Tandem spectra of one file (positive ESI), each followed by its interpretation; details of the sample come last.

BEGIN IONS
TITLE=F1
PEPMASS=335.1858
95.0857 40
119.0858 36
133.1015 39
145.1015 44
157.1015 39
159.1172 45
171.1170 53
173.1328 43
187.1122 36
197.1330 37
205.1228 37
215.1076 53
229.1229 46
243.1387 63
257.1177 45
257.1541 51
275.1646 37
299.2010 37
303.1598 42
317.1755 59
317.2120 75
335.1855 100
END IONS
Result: Neutral losses: H2O to 317.1755, CH4O to 303.1598, C2H4O2 to 275.1646, C6H10O5 to 173.1328. Composition C19H27O5+; not identified further. (p = 1.00). RT = 8.2 min

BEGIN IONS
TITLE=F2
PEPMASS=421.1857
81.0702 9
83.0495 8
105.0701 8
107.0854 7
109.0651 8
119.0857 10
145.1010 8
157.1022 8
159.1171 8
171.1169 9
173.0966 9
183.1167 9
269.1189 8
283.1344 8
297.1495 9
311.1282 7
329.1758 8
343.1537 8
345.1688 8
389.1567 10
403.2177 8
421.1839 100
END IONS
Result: Ion formula probably C22H29O8+. (p = 0.78). RT = 8.2 min.
Chance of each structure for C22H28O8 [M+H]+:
  10% C=C1C(=O)OC2C=C(C)C(OC(=O)C(=CC)CO)CC3OC3(C)CC(OC(C)=O)C12
  90% something else

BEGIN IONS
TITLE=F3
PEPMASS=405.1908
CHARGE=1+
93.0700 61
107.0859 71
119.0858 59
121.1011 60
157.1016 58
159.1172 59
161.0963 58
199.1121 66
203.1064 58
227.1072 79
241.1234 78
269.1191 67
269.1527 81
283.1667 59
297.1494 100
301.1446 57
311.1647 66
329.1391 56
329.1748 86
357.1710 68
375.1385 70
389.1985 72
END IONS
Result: Likely formula C22H28O7 ([M+H]+, ion C22H29O7+). (p = 0.83). RT = 8.1 min

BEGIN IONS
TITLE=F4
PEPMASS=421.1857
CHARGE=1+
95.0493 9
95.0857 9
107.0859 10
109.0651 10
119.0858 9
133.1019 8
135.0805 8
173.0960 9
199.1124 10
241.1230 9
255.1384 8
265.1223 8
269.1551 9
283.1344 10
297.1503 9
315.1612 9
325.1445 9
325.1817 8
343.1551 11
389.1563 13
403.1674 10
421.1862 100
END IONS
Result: Neutral losses: C6H12O6 to 241.1230. Likely formula C22H28O8 ([M+H]+, ion C22H29O8+). (p = 0.86). RT = 7.9 min

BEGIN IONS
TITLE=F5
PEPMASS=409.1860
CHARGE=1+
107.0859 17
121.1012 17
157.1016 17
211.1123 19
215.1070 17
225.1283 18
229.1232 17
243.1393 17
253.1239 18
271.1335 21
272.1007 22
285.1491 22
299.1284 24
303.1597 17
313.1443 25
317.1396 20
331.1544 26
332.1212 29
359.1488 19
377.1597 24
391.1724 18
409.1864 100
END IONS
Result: Neutral losses: CH4O to 377.1597, C6H12O6 to 229.1232. Likely formula C21H28O8 ([M+H]+, ion C21H29O8+). (p = 0.94). RT = 7.8 min

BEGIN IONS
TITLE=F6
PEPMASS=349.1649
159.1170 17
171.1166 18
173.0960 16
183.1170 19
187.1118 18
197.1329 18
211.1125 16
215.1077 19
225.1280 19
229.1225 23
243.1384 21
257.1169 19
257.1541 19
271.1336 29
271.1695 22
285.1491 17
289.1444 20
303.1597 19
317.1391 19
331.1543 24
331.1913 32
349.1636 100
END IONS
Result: Neutral losses: H2O to 331.1543, CH4O to 317.1391, CH2O2 to 303.1597, C2H4O2 to 289.1444. Composition C19H25O6+; not identified further. (p = 1.00). RT = 7.9 min

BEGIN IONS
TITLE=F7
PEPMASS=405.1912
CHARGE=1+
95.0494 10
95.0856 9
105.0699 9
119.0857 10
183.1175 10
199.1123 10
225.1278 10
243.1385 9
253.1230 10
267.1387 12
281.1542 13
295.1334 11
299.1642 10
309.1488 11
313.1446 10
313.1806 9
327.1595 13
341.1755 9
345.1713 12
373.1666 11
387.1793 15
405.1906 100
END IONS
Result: Neutral losses: C2H4O2 to 345.1713, CH2O2 + H2O to 341.1755, C6H10O5 to 243.1385, C6H12O6 to 225.1278. Likely formula C22H28O7 ([M+H]+, ion C22H29O7+). (p = 0.84). RT = 7.9 min

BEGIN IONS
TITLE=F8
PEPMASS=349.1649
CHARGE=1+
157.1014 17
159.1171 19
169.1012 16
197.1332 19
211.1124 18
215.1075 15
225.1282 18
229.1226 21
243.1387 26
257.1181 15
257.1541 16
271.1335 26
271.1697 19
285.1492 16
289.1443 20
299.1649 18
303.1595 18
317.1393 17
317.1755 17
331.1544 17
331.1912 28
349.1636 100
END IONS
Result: Neutral losses: H2O to 331.1544, CH4O to 317.1393, CH2O2 to 303.1595, C2H4O2 to 289.1443. Composition C19H25O6+; not identified further. (p = 1.00). RT = 8.1 min

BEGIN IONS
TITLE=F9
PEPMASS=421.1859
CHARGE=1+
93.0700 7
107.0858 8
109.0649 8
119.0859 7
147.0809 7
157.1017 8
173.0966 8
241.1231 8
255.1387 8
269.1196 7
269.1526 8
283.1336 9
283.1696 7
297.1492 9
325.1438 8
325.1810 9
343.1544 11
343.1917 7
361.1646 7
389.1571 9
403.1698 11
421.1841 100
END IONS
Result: Neutral losses: C2H4O2 to 361.1646, C6H12O6 to 241.1231. Ion formula probably C22H29O8+. (p = 0.84). RT = 7.8 min

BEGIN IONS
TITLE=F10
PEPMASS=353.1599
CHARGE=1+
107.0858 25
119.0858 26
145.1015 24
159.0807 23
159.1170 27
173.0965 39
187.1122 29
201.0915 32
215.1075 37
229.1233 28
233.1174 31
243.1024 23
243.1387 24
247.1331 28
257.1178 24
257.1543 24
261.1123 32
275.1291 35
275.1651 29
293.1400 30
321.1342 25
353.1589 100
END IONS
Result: Neutral losses: CH4O to 321.1342, C2H4O2 to 293.1400, C6H12O6 to 173.0965. Likely formula C18H24O7 ([M+H]+, ion C18H25O7+). (p = 0.87). RT = 7.7 min

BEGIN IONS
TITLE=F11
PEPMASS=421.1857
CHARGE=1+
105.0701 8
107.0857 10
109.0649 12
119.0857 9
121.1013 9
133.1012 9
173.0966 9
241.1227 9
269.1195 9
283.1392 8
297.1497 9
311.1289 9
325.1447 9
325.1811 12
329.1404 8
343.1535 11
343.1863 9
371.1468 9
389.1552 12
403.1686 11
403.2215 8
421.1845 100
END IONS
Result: Neutral losses: C6H12O6 to 241.1227. Ion formula probably C22H29O8+. (p = 0.59). RT = 8.0 min

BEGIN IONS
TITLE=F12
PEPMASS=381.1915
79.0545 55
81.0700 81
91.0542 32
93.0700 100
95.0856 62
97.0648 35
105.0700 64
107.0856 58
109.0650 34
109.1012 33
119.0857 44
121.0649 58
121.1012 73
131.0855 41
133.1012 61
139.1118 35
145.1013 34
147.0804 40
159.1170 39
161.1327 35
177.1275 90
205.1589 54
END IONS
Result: Neutral losses: C6H8O6 to 205.1589. Ion formula probably C20H29O7+. (p = 0.78). RT = 8.3 min

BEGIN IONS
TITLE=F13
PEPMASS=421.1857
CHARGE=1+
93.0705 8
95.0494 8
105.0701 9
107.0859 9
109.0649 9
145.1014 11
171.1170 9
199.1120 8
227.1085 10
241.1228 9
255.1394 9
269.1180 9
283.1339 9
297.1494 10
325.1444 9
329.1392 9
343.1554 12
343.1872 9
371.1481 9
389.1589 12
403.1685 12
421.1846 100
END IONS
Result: Neutral losses: CH4O to 389.1589, C6H12O6 to 241.1228. Ion formula probably C22H29O8+. (p = 0.81). RT = 7.6 min

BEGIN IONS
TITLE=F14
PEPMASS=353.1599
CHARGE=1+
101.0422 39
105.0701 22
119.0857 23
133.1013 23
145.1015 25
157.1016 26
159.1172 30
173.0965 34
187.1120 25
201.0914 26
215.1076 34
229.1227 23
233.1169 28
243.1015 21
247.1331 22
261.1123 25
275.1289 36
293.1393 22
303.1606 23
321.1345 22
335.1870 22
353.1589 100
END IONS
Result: Neutral losses: CH4O to 321.1345, C2H4O2 to 293.1393, C6H12O6 to 173.0965. Likely formula C18H24O7 ([M+H]+, ion C18H25O7+). (p = 0.86). RT = 7.8 min

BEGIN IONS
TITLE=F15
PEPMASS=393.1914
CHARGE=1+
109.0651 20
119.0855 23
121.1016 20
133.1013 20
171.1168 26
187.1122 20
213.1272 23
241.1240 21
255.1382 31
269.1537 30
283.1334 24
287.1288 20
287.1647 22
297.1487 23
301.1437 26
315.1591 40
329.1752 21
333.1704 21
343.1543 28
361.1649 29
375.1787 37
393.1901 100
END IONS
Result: Neutral losses: CH4O to 361.1649, C2H4O2 to 333.1704, CH2O2 + H2O to 329.1752, C6H12O6 to 213.1272. Likely formula C21H28O7 ([M+H]+, ion C21H29O7+). (p = 0.74). RT = 8.3 min

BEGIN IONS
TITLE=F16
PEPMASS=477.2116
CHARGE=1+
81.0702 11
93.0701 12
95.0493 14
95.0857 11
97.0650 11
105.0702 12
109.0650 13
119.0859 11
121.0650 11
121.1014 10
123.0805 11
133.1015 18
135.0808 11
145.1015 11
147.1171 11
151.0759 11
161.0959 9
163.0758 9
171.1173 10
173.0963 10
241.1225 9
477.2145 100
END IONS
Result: Ion formula probably C25H33O9+. (p = 0.69). RT = 8.2 min

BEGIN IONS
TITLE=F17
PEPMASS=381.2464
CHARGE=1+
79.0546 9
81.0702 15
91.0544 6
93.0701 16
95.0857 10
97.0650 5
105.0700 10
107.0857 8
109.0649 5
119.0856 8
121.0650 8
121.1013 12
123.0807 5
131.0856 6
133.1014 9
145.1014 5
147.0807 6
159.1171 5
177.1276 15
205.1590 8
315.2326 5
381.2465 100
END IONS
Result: Low-mass fragments fit 121.1013 C9H13+, 93.0701 C7H9+, 81.0702 C6H9+. Formula candidates: C22H37O3S+ 0.53. RT = 8.2 min

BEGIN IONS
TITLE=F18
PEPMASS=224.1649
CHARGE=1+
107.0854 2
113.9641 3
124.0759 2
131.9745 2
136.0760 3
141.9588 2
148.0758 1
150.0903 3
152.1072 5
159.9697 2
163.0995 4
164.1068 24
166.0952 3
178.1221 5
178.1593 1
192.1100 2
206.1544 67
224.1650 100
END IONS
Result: Neutral losses: H2O to 206.1544. Likely formula C13H21NO2 ([M+H]+, ion C13H22NO2+). (p = 0.85). RT = 8.1 min

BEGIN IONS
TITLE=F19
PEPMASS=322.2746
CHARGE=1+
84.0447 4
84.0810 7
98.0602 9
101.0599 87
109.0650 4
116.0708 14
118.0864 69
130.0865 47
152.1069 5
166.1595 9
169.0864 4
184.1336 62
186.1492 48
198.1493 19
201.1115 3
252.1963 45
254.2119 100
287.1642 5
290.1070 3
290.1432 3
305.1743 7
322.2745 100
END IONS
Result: Neutral losses: C5H8 to 254.2119. Likely formula C20H35NO2 ([M+H]+, ion C20H36NO2+). (p = 0.89). RT = 8.1 min

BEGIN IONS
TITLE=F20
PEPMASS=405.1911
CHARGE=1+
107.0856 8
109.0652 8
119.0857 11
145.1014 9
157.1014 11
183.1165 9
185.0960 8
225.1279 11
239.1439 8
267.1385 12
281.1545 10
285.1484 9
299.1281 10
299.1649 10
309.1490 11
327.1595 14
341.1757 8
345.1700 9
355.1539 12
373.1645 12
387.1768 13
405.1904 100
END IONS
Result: Neutral losses: CH4O to 373.1645, C2H4O2 to 345.1700, CH2O2 + H2O to 341.1757, C6H12O6 to 225.1279. Likely formula C22H28O7 ([M+H]+, ion C22H29O7+). (p = 0.83). RT = 8.0 min

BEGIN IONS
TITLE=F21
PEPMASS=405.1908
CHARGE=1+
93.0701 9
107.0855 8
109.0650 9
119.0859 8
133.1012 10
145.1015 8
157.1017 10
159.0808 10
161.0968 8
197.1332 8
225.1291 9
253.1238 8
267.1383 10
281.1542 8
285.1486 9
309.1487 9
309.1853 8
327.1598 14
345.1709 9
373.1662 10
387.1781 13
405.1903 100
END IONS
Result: Neutral losses: C2H4O2 to 345.1709. Likely formula C22H28O7 ([M+H]+, ion C22H29O7+). (p = 0.82). RT = 8.2 min

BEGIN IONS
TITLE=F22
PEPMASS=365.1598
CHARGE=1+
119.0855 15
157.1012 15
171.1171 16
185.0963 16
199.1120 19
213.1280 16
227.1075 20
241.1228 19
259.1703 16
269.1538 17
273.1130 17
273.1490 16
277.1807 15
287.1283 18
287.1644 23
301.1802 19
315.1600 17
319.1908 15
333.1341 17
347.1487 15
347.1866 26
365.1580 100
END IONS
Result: Neutral losses: H2O to 347.1487, CH4O to 333.1341, C6H12O6 to 185.0963. Composition C19H25O7+; not identified further. (p = 0.94). RT = 7.7 min

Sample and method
Source given for the study: environmental samples
MS platform: Q Exactive
Preparation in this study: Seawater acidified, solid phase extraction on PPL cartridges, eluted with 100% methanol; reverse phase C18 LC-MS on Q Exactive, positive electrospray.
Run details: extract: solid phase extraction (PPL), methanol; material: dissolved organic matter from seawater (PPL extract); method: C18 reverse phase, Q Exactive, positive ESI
Dataset: Lab ETNP 2017 and 2018
Accession: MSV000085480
